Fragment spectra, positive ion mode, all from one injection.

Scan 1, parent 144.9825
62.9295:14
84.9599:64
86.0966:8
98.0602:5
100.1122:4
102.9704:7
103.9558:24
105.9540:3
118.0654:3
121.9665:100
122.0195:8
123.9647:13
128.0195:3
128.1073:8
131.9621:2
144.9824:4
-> Likely inorganic or metal-containing ion. Estimated probability 0.80. RT = 73 s

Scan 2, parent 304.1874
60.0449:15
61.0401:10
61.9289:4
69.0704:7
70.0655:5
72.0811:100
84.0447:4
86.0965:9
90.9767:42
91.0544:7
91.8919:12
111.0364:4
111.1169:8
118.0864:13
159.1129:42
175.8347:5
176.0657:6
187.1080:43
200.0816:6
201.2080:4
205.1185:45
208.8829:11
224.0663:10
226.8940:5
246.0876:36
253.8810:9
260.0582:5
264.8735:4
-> [M+H]+ of C13H25N3O5; a weak lead is Val-Ser-Val, CC(C)C(N)C(=O)NC(CO)C(=O)NC(C(=O)O)C(C)C or something close to it. Estimated probability 0.50. RT = 74 s.
Ranked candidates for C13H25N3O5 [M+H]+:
  Val-Ser-Val, CC(C)C(N)C(=O)NC(CO)C(=O)NC(C(=O)O)C(C)C, p=38%
  not listed, p=62%
Assigned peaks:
  205.1185 = C8H17N2O4+ (loss of C5H9NO)
  187.1080 = C8H15N2O3+
  159.1129 = C7H15N2O2+
  118.0864 = C5H12NO2+
  111.1169 = C8H15+
  91.0544 = C7H7+
  86.0965 = C5H12N+
  72.0811 = C4H10N+
  70.0655 = C4H8N+
  69.0704 = C5H9+
  60.0449 = C2H6NO+

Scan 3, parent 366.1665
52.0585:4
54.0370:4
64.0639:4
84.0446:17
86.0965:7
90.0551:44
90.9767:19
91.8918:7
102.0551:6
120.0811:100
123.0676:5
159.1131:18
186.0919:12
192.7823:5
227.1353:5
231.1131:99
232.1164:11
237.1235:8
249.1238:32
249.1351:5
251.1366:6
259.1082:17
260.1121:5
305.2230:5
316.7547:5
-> [M+H]+ of C17H23N3O6; a weak lead is Glu-Phe-Ala, CC(NC(=O)C(Cc1ccccc1)NC(=O)C(N)CCC(=O)O)C(=O)O or something close to it. Estimated probability 0.53. RT = 74 s.
Ranked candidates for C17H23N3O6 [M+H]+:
  Glu-Phe-Ala, CC(NC(=O)C(Cc1ccccc1)NC(=O)C(N)CCC(=O)O)C(=O)O, p=53%
  not listed, p=47%
Assigned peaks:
  259.1082 = C14H15N2O3+
  249.1238 = C13H17N2O3+
  237.1235 = C12H17N2O3+
  231.1131 = C13H15N2O2+
  186.0919 = C12H12NO+
  159.1131 = C7H15N2O2+
  120.0811 = C8H10N+
  102.0551 = C4H8NO2+
  90.0551 = C3H8NO2+
  86.0965 = C5H12N+
  84.0446 = C4H6NO+

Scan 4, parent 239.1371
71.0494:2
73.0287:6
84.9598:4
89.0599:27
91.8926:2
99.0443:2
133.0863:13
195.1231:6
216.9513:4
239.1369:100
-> Ion C10H20N2NaO3+, likely [M+Na]+ of C10H20N2O3; structure open. Class: Carboxylic acids and derivatives. Another ion of the same compound would help confirm this. Estimated probability 0.86. RT = 75 s.
Assigned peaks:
  239.1369 = C10H20N2NaO3+ precursor
  133.0863 = C6H13O3+
  99.0443 = C5H7O2+
  89.0599 = C4H9O2+
  73.0287 = C3H5O2+
  71.0494 = C4H7O+

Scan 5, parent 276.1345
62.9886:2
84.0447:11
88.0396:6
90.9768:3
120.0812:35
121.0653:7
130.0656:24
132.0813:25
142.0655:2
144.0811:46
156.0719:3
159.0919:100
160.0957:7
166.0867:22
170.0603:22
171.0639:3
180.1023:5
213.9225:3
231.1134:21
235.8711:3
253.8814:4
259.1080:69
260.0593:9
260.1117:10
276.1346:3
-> Likely tryptophylalanine, CC(NC(=O)C(N)Cc1c[nH]c2ccccc12)C(=O)O or a close isomer (C14H17N3O3, [M+H]+). Class: Carboxylic acids and derivatives. Estimated probability 0.74. RT = 75 s.
Ranked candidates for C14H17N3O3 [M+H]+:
  tryptophylalanine, CC(NC(=O)C(N)Cc1c[nH]c2ccccc12)C(=O)O, p=74%
  not listed, p=26%
Assigned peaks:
  276.1346 = C14H18N3O3+ precursor
  259.1080 = C14H15N2O3+ (loss of NH3)
  231.1134 = C13H15N2O2+ (loss of CH3NO)
  180.1023 = C10H14NO2+ (loss of C4H4N2O)
  170.0603 = C11H8NO+
  166.0867 = C9H12NO2+
  159.0919 = C10H11N2+
  144.0811 = C10H10N+
  132.0813 = C9H10N+
  130.0656 = C9H8N+
  121.0653 = C8H9O+
  120.0812 = C8H10N+
  88.0396 = C3H6NO2+
  84.0447 = C4H6NO+

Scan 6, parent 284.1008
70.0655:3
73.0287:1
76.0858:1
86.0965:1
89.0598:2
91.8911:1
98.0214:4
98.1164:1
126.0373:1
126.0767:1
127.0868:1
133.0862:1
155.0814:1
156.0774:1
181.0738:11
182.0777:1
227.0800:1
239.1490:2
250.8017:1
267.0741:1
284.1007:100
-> Ion C13H15N3NaO3+, likely [M+Na]+ of C13H15N3O3; structure open. Class: Carboxylic acids and derivatives. Estimated probability 0.81. RT = 77 s.
Ranked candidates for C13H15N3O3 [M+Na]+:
  Glycyl-tryptophan, NCC(=O)NC(Cc1c[nH]c2ccccc12)C(=O)O, p=49%
  Trp-gly, NC(Cc1c[nH]c2ccccc12)C(=O)NCC(=O)O, p=9%
  3-(1H-indol-3-yl)-2-(methylcarbamoylamino)propanoic acid, CNC(=O)NC(Cc1c[nH]c2ccccc12)C(=O)O, p=5%
  not listed, p=37%
Assigned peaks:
  284.1007 = C13H15N3NaO3+ precursor
  267.0741 = C13H12N2NaO3+ (loss of NH3)
  227.0800 = C11H12N2NaO2+ (loss of C2H3NO)
  181.0738 = C10H10N2Na+
  156.0774 = C6H10N3O2+
  155.0814 = C7H11N2O2+
  127.0868 = C6H11N2O+
  98.0214 = C2H5NNaO2+
  86.0965 = C5H12N+
  73.0287 = C3H5O2+
  70.0655 = C4H8N+

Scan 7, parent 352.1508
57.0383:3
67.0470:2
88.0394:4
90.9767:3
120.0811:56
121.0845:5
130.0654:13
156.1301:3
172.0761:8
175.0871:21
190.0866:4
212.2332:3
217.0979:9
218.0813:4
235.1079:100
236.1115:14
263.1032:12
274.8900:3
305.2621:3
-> [M+H]+ of C16H21N3O6; a weak lead is Asp-Phe-Ala, CC(NC(=O)C(Cc1ccccc1)NC(=O)C(N)CC(=O)O)C(=O)O or something close to it. Estimated probability 0.66. RT = 77 s.
Ranked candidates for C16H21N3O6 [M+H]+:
  Asp-Phe-Ala, CC(NC(=O)C(Cc1ccccc1)NC(=O)C(N)CC(=O)O)C(=O)O, p=66%
  not listed, p=34%
Assigned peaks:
  263.1032 = C13H15N2O4+ (loss of C3H7NO2)
  235.1079 = C12H15N2O3+
  217.0979 = C12H13N2O2+
  175.0871 = C10H11N2O+
  172.0761 = C11H10NO+
  130.0654 = C9H8N+
  120.0811 = C8H10N+

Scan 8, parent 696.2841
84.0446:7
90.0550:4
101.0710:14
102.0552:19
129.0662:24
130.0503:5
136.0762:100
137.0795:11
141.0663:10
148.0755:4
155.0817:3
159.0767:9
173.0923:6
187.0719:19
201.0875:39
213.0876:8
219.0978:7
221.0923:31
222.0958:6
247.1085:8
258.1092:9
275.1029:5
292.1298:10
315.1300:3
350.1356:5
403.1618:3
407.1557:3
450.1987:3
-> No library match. Ranked ion formulas (unconfirmed): C28H46N3O17+ 0.10. By mass alone: 173.0923 C7H13N2O3+, 159.0767 C6H11N2O3+, 141.0663 C6H9N2O2+, 136.0762 C8H10NO+, 129.0662 C5H9N2O2+, 102.0552 C4H8NO2+, 101.0710 C4H9N2O+, 84.0446 C4H6NO+. Often a marker: 136.0762 (tyrosine immonium); isomers are possible. RT = 79 s

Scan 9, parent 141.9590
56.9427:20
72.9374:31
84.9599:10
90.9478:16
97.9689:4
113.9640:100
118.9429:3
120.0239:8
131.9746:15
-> Likely inorganic or metal-containing ion. Estimated probability 0.80. RT = 80 s

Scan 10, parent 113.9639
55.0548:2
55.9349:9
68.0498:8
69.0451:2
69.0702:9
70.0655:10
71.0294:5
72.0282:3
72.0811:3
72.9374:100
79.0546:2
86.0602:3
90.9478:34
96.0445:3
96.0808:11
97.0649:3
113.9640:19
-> Reads as iron adduct ion (FeC2H4NO+). Estimated probability 0.97. RT = 80 s

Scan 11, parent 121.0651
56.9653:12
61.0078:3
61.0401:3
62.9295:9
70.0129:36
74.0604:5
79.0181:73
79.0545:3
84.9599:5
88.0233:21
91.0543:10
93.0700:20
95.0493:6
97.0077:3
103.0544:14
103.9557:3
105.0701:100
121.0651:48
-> Ion formula C8H9O+; adduct and structure open. Possibly formed in the source. RT = 80 s

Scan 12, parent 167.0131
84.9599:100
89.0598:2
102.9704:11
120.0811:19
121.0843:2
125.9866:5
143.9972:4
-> Reads as calcium adduct ion (CaC5H7N2O2+). Estimated probability 0.86. RT = 81 s

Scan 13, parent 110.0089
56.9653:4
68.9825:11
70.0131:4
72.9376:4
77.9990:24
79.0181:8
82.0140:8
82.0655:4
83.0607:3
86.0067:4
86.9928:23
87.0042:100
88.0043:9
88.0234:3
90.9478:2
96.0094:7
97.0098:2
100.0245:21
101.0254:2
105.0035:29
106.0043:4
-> Reads as magnesium adduct ion (MgC3H4NO2+). Estimated probability 0.94. RT = 81 s

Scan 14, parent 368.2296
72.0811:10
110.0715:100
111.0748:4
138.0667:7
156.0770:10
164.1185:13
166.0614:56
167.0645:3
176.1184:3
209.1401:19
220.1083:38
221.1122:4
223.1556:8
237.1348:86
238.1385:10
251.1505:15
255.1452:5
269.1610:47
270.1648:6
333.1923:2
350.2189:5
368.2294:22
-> [M+H]+ of C17H29N5O4; a weak lead is CC(C)CC(NC(=O)C(Cc1cnc[nH]1)NC(=O)C(N)C(C)C)C(=O)O or something close to it. Class: Polypeptides. Estimated probability 0.52. RT = 82 s.
Ranked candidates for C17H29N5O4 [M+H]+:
  CCC(C)C(NC(=O)C(Cc1cnc[nH]1)NC(=O)C(N)C(C)C)C(=O)O, p=12%
  CC(C)CC(NC(=O)C(Cc1cnc[nH]1)NC(=O)C(N)C(C)C)C(=O)O, p=12%
  not listed, p=76%
Assigned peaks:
  368.2294 = C17H30N5O4+ precursor
  350.2189 = C17H28N5O3+ (loss of H2O)
  269.1610 = C12H21N4O3+ (loss of C5H9NO)
  255.1452 = C11H19N4O3+
  251.1505 = C12H19N4O2+
  237.1348 = C11H17N4O2+
  223.1556 = C11H19N4O+
  220.1083 = C11H14N3O2+
  209.1401 = C10H17N4O+
  166.0614 = C7H8N3O2+
  164.1185 = C9H14N3+
  156.0770 = C6H10N3O2+
  138.0667 = C6H8N3O+
  110.0715 = C5H8N3+
  72.0811 = C4H10N+

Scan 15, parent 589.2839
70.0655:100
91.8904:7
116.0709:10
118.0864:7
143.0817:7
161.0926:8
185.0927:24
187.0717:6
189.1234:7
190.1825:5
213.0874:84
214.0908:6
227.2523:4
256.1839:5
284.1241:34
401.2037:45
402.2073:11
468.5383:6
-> Ion C24H41N6O11+, likely [M+H]+ of C24H40N6O11; structure open. Estimated probability 0.85. RT = 82 s.
Assigned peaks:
  284.1241 = C12H18N3O5+
  213.0874 = C9H13N2O4+
  189.1234 = C8H17N2O3+
  187.0717 = C7H11N2O4+
  185.0927 = C8H13N2O3+
  161.0926 = C6H13N2O3+
  143.0817 = C6H11N2O2+
  118.0864 = C5H12NO2+
  116.0709 = C5H10NO2+
  70.0655 = C4H8N+

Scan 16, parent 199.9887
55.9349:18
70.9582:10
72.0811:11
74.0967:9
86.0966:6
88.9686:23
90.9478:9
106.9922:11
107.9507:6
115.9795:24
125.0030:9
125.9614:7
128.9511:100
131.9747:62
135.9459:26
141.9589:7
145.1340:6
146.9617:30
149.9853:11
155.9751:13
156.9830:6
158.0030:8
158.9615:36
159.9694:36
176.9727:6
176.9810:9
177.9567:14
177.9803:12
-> Likely inorganic or metal-containing ion. Estimated probability 0.80. RT = 83 s

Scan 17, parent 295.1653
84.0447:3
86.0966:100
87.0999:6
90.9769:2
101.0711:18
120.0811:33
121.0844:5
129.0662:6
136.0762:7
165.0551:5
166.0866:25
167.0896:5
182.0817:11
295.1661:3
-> [M+H]+ of C15H22N2O4; a weak lead is H-Leu-Tyr-OH, CC(C)CC(N)C(=O)NC(Cc1ccc(O)cc1)C(=O)O or something close to it. Estimated probability 0.59. RT = 83 s.
Ranked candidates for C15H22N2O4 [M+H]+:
  H-Leu-Tyr-OH, CC(C)CC(N)C(=O)NC(Cc1ccc(O)cc1)C(=O)O, p=59%
  Ile-Tyr, CCC(C)C(N)C(=O)NC(Cc1ccc(O)cc1)C(=O)O, p=11%
  not listed, p=30%
Assigned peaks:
  295.1661 = C15H23N2O4+ precursor
  182.0817 = C9H12NO3+
  166.0866 = C9H12NO2+
  165.0551 = C9H9O3+
  136.0762 = C8H10NO+
  129.0662 = C5H9N2O2+
  120.0811 = C8H10N+
  101.0711 = C4H9N2O+
  86.0966 = C5H12N+

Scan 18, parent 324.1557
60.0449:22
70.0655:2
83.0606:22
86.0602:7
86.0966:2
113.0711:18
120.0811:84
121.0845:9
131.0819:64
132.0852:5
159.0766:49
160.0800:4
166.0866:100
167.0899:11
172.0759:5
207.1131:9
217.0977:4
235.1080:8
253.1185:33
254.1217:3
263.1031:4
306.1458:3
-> Likely Ala-Ser-Phe, CC(N)C(=O)NC(CO)C(=O)NC(Cc1ccccc1)C(=O)O or a close isomer (C15H21N3O5, [M+H]+). Class: Polypeptides. Estimated probability 0.76. RT = 84 s.
Ranked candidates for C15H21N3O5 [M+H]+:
  Ala-Ser-Phe, CC(N)C(=O)NC(CO)C(=O)NC(Cc1ccccc1)C(=O)O, p=76%
  not listed, p=24%
Assigned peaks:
  263.1031 = C13H15N2O4+ (loss of C2H7NO)
  253.1185 = C12H17N2O4+ (loss of C3H5NO)
  235.1080 = C12H15N2O3+ (loss of C3H7NO2)
  207.1131 = C11H15N2O2+
  172.0759 = C11H10NO+
  166.0866 = C9H12NO2+
  159.0766 = C6H11N2O3+
  131.0819 = C5H11N2O2+
  120.0811 = C8H10N+
  113.0711 = C5H9N2O+
  86.0602 = C4H8NO+
  83.0606 = C4H7N2+
  60.0449 = C2H6NO+

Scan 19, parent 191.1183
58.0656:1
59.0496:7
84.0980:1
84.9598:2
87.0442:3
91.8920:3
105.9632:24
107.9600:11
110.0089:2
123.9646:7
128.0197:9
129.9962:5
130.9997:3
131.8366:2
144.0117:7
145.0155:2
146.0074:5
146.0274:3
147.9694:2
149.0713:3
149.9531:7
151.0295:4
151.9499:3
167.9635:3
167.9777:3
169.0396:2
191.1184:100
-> Ion formula C11H15N2O+; adduct and structure open. A better scan would help confirm this. RT = 85 s

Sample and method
Organism or sample type: Homo sapiens
MS platform: Q Exactive
Study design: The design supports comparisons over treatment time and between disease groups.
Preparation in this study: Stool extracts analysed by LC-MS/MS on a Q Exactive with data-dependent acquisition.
Sample metadata: material: feces; clinical group: inflammatory bowel disease; time: week 6
Data set: Untargeted Metabolomics Samples UCSD
Keywords: untargeted metabolomics, LCMS
